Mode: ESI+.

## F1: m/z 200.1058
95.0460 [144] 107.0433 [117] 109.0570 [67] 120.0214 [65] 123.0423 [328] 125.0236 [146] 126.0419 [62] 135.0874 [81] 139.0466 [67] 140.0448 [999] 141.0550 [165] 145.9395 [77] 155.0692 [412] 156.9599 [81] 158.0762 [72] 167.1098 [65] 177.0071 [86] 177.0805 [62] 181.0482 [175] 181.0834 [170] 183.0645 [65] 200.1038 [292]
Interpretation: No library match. Formula: undetermined. Elutes at 1.0 min.

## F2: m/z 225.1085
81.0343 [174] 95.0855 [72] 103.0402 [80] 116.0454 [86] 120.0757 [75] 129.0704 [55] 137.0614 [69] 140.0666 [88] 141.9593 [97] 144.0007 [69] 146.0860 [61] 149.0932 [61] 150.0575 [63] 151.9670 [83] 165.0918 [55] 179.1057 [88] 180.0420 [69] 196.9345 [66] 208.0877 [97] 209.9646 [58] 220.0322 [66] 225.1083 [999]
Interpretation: Ion formula probably C10H18NaO4+. A better scan would help confirm this. Elutes at 1.0 min.

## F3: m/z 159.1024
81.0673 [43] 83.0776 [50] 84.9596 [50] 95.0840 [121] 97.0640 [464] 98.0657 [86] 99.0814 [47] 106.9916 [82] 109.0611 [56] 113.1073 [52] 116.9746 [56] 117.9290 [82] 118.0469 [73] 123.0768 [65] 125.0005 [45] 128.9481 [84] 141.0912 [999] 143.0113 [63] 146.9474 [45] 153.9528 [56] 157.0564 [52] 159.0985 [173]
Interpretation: Ion C8H15O3+, likely [M+H]+ of C8H14O3; structure open. A better scan would help confirm this. Estimated probability 0.88. Elutes at 1.0 min.
Annotated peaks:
  97.0640: C6H9O+ (loss of C2H6O2)
  141.0912: C8H13O2+ (loss of H2O)

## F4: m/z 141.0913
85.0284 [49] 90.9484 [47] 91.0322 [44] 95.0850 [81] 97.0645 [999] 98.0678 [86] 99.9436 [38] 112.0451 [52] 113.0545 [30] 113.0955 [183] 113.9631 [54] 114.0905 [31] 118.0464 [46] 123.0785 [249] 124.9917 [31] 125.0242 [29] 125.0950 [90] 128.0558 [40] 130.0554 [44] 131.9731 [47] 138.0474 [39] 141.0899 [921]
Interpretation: The ion is C8H13O2+. A better scan would help confirm this. Estimated probability 0.97. Elutes at 1.0 min.
Annotated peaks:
  85.0284: C4H5O2+ (loss of C4H8)
  95.0850: C7H11+ (loss of CH2O2)
  97.0645: C6H9O+ (loss of C2H4O)
  113.0955: C7H13O+ (loss of CO)
  141.0899: C8H13O2+ (precursor)

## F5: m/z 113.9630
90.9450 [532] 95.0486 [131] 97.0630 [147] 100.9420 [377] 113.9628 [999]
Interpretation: Reads as inorganic or metal-containing ion. Estimated probability 0.65. Elutes at 1.1 min.

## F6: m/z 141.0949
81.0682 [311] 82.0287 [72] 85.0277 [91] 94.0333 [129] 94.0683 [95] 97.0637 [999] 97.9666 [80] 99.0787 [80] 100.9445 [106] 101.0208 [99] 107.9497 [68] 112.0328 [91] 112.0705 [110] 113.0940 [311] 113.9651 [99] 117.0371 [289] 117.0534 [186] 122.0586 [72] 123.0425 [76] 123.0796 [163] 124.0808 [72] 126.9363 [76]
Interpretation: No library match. Formula: undetermined. Elutes at 1.1 min.

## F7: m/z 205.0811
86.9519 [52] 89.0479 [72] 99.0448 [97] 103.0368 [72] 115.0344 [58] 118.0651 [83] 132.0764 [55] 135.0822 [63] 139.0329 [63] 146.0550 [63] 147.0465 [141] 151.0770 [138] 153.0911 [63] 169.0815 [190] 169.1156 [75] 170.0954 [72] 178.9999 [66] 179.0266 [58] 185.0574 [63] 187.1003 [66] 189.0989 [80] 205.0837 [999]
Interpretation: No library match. Formula: undetermined. Fragments with one fitting formula: 118.0651 C8H8N+. Elutes at 1.1 min.

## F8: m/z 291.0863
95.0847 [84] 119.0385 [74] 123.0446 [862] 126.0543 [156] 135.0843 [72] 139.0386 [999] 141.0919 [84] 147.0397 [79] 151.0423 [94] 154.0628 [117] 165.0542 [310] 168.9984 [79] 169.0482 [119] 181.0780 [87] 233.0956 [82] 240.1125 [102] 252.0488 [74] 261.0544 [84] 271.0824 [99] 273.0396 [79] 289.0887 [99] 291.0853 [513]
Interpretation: Ion C15H15O6+, likely [M+H]+ of C15H14O6; structure open. Likely class: Flavonoids. Estimated probability 0.80. Elutes at 1.2 min.
Annotated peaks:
  95.0847: C7H11+ (loss of C8H4O6)
  139.0386: C7H7O3+ (loss of C8H8O3)
  165.0542: C9H9O3+ (loss of C6H6O3)
  169.0482: C8H9O4+ (loss of C7H6O2)
  291.0853: C15H15O6+ (precursor)
Candidates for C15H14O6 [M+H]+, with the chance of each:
  epicatechin, Oc1cc(O)c2c(c1)OC(c1ccc(O)c(O)c1)C(O)C2 0.35
  Robinetinidol, Oc1ccc2c(c1)OC(c1cc(O)c(O)c(O)c1)C(O)C2 0.06
  2-(2,3-dihydroxyphenyl)-3,4-dihydro-2H-chromene-3,5,7-triol, Oc1cc(O)c2c(c1)OC(c1cccc(O)c1O)C(O)C2 0.04
  not listed 0.55

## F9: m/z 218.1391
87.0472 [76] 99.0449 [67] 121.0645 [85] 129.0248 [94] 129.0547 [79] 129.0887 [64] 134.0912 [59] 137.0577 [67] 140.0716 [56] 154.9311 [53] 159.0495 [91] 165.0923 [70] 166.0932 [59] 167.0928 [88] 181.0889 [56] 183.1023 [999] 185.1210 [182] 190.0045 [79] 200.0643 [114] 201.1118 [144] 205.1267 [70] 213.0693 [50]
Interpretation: Ion formula probably C10H20NO4+. Elutes at 1.2 min.

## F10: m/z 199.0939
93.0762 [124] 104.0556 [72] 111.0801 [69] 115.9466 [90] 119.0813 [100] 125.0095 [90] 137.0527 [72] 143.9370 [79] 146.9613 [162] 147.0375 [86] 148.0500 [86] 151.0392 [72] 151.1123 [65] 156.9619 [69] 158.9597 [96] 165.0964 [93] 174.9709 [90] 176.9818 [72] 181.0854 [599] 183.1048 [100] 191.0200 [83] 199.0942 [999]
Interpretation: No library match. Formula: undetermined. Fragments with one fitting formula: 119.0813 C4H11N2O2+. Elutes at 1.2 min.

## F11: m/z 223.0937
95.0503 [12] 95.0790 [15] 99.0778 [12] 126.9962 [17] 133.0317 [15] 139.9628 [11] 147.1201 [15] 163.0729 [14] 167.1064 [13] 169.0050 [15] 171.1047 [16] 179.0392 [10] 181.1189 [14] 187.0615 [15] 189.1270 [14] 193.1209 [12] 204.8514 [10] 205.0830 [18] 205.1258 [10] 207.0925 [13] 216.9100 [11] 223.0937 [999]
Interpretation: Ion formula probably C10H16NaO4+. Elutes at 1.3 min.

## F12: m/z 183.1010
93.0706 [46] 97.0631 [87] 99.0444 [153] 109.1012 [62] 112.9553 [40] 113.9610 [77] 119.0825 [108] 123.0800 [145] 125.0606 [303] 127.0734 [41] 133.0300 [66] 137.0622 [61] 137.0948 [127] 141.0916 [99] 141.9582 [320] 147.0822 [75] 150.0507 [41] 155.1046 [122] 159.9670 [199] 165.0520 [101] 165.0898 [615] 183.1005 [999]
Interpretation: Ion formula probably C10H15O3+. Elutes at 1.3 min.

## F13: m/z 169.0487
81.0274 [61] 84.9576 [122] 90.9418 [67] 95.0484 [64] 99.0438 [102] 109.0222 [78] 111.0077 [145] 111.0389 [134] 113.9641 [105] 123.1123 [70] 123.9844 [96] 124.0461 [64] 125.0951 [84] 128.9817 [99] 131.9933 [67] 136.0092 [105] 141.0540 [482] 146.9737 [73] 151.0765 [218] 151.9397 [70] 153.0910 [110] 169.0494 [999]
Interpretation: The ion is C8H9O4+. A better scan would help confirm this. Elutes at 1.3 min.

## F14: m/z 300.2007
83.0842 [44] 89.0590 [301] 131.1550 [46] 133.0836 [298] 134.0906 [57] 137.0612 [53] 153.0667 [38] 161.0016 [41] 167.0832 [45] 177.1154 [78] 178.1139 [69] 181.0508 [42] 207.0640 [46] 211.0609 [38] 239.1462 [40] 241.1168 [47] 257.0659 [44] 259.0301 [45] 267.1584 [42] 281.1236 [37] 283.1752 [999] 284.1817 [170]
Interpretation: Ion formula probably C12H30NO7+. A better scan would help confirm this. Elutes at 1.4 min.

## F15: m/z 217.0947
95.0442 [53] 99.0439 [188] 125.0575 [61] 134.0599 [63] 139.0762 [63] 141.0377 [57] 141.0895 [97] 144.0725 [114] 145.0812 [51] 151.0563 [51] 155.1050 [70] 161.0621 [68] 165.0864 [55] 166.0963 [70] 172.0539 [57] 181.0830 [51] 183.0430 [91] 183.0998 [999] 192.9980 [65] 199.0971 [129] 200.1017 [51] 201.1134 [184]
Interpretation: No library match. Formula: undetermined. Fragments with one fitting formula: 99.0439 C5H7O2+. Elutes at 1.4 min.

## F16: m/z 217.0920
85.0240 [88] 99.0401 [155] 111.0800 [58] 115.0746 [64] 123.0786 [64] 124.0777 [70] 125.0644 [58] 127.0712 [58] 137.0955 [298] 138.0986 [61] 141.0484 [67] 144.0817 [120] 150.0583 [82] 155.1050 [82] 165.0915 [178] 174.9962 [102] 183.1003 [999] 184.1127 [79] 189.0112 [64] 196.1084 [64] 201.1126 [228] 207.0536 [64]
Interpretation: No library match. Formula: undetermined. Elutes at 1.5 min.

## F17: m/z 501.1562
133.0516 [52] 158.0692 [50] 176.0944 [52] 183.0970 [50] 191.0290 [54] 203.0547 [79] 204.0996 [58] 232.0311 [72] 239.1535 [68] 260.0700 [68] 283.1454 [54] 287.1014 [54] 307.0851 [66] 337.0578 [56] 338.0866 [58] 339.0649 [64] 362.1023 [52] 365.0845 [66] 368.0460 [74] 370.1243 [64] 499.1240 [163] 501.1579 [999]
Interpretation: Ion formula probably C20H30NaO13+. A better scan would help confirm this. Elutes at 1.7 min.

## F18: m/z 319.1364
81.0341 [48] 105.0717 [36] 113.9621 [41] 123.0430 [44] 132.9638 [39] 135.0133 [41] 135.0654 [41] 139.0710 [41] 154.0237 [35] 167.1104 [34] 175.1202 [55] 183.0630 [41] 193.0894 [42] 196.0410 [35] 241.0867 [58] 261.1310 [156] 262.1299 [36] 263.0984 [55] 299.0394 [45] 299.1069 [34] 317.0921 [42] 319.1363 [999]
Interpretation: Ion formula probably C12H24NaO8+. A better scan would help confirm this. Elutes at 1.7 min.

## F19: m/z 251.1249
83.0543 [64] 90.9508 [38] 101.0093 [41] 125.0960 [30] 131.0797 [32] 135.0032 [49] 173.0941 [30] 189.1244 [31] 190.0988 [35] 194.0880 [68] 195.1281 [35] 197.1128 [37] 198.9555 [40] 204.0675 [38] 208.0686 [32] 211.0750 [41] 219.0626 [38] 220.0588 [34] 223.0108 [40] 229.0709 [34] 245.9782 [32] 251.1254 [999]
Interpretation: Ion formula probably C12H20NaO4+. A better scan would help confirm this. Elutes at 1.7 min.

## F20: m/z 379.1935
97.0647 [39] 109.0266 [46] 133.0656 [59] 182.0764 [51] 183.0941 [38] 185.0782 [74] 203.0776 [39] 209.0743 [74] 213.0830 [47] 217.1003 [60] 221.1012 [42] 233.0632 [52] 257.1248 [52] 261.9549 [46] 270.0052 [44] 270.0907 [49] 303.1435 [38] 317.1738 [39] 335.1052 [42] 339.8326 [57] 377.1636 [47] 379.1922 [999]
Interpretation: Ion formula probably C15H32NaO9+. This ion alone may not settle the call. Elutes at 1.8 min.

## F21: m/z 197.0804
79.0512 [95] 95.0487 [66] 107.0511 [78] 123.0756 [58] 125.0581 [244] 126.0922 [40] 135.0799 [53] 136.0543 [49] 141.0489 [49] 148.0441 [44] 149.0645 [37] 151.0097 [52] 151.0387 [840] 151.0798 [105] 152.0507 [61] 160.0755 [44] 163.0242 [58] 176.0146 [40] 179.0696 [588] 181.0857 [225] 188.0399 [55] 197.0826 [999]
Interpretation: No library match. Formula candidates: C10H13O4+ (41% of fragment height). The first would be C10H12O4 as [M+H]+. Assuming C10H13O4+: fragment formulas: 179.0696 C10H11O3+, 151.0387 C8H7O3+, 135.0799 C9H11O+, 95.0487 C6H7O+. Neutral losses: H2O to 179.0696, C2H6O to 151.0387. Elutes at 1.8 min.

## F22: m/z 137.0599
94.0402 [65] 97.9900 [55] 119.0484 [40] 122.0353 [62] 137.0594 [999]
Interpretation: Ion C8H9O2+, likely [M+H]+ of C8H8O2; structure open. Estimated probability 0.76. Elutes at 1.8 min.
Annotated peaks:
  94.0402: C6H6O+•
  119.0484: C8H7O+ (loss of H2O)
  122.0353: C7H6O2+•
  137.0594: C8H9O2+ (precursor)
Candidates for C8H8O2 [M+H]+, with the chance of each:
  2,7-dimethyl-6-oxabicyclo[3.1.1]hepta-1,3,5(7)-trien-3-ol, Cc1c(O)cc2c(C)c1O2 0.23
  CC1=CC(=O)C(=CO)C=C1 0.09
  5-methyl-2H-furo[2,3-c]pyran, CC1=CC2=CCOC2=CO1 0.07
  1,4-dimethoxycyclohexa-1,3-dien-5-yne, COc1c#cc(OC)cc1 0.05
  not listed 0.56
